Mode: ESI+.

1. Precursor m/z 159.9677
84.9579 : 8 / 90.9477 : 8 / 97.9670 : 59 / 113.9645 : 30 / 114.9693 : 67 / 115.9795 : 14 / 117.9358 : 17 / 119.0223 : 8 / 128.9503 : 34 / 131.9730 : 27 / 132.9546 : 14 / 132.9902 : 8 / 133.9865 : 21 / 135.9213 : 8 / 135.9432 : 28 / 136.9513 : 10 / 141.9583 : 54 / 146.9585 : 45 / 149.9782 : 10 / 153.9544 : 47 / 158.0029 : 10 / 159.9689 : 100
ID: Likely inorganic or metal-containing ion. RT = 14.8 min

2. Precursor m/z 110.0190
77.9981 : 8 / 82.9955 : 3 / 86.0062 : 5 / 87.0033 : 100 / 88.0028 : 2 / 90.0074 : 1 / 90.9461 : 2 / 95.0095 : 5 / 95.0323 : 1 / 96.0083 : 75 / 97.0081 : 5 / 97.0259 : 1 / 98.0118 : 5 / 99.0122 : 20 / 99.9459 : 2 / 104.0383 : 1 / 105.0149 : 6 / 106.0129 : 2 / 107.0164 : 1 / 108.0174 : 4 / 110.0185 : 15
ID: Probably not a sample metabolite as such: magnesium adduct ion, MgC2H7O2Na+. RT = 14.8 min

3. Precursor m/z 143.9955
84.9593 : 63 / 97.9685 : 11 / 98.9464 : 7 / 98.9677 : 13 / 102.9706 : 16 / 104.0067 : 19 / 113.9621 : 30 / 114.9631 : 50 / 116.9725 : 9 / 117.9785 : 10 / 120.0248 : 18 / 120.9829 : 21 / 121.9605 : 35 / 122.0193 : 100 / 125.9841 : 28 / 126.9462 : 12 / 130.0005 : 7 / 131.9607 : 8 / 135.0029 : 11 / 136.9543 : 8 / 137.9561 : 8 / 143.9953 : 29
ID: Likely inorganic or metal-containing ion. This scan alone may not settle the call. RT = 14.8 min

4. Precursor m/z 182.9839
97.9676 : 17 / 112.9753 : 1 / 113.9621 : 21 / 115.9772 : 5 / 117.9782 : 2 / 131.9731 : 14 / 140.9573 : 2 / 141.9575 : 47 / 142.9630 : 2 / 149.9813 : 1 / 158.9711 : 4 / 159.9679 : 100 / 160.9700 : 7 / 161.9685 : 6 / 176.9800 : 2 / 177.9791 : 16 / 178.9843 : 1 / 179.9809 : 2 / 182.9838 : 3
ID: Likely inorganic or metal-containing ion. RT = 14.8 min

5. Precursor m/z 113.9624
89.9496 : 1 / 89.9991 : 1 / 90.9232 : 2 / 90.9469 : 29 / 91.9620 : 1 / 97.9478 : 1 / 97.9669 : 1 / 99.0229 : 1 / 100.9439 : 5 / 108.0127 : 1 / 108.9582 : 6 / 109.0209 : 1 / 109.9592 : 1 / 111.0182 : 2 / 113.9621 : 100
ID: Likely inorganic or metal-containing ion. This scan alone may not settle the call. RT = 14.8 min

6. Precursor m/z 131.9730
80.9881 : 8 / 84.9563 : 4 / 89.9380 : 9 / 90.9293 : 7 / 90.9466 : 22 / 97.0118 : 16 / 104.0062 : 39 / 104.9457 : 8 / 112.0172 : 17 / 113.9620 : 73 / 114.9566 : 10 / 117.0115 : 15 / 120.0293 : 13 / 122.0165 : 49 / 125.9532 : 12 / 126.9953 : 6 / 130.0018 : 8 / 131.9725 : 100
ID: Probably not a sample metabolite as such: iron adduct ion, FeC2H6NO2+. This scan alone may not settle the call. RT = 14.8 min

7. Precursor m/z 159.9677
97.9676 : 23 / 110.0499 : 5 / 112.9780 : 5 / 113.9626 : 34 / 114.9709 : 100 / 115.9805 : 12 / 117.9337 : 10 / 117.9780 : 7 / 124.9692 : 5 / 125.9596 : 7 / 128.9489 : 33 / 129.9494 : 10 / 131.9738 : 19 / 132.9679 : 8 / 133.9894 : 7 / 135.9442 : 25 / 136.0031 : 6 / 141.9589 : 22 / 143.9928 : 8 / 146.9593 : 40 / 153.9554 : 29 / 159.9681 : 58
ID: Likely inorganic or metal-containing ion. RT = 14.8 min

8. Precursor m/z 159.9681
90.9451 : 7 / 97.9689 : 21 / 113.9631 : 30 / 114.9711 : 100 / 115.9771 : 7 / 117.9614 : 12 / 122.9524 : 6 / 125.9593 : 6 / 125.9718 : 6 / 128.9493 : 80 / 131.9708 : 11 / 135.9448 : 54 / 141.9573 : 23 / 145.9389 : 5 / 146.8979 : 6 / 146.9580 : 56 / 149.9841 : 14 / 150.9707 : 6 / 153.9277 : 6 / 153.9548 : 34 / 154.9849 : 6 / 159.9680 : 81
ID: Likely inorganic or metal-containing ion. RT = 14.8 min

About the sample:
Species: Citrus sinensis
Instrument: maXis 4G
Preparation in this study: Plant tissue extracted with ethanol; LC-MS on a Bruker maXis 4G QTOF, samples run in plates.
Hlb disease rating: 3
Strain: Temple
Genotype: rootstock: Cleopatra Mandarin
Material: Roots
Study: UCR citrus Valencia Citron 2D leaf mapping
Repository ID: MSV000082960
